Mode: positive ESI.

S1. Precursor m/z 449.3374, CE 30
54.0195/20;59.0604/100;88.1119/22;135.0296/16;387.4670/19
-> Low-mass fragments fit 135.0296 C5H3N4O+, 88.1119 C5H14N+, 59.0604 C2H7N2+. Tentative formulas, best first: C26H45N2O4+ (53% of fragment height). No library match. tR 907 s.

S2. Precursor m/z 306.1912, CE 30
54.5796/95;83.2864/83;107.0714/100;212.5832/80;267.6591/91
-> Ion formula probably C14H28NO6+. This scan alone may not settle the call. Much of the strong signal is not assigned to this ion. tR 907 s.

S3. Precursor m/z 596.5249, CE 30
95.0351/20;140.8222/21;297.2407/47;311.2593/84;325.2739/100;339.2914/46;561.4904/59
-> Composition C36H70NO5+; not identified further. tR 907 s.

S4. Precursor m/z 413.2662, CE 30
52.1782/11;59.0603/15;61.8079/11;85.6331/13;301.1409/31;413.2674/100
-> Composition C24H38NaO4+; not identified further. This scan alone may not settle the call. tR 907 s.

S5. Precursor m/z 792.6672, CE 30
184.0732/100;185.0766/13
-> Ion formula probably C44H92N2O7P+. The selected precursor is its M+1 isotope peak. tR 907 s.

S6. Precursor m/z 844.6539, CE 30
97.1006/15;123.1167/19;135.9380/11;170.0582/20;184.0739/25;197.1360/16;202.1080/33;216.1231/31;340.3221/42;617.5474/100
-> Ion formula probably C46H91N3O8P+. This ion alone may not settle the call. tR 907 s.
Peaks:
  97.1006 C7H13+
  123.1167 C9H15+
  170.0582 C4H13NO4P+
  184.0739 C5H15NO4P+
  202.1080 C9H16NO4+
  216.1231 C10H18NO4+
  617.5474 C38H71N3O3+•

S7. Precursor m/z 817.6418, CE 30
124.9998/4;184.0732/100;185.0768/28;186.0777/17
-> Ion formula probably C45H90N2O8P+. tR 907 s.
Peaks:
  184.0732 C5H15NO4P+

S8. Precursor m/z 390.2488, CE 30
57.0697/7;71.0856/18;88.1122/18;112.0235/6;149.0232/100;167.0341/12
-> Low-mass fragments fit 88.1122 C5H14N+, 71.0856 C5H11+, 57.0697 C4H9+. Formula: undetermined. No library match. tR 907 s.

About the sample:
Source: Caenorhabditis elegans
Mass spectrometer: Thermo Orbitrap ID-X Tribrid
Study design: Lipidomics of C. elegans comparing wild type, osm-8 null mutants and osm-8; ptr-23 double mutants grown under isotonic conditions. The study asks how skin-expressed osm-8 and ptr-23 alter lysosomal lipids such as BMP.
Medium: NGM plates with OP50, 51 mM NaCl
Material: whole worms (day 1 adults)
Genotype: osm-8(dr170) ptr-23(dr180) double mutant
Method: positive mode lipidomics, C18
Time: day 1 adult
Project: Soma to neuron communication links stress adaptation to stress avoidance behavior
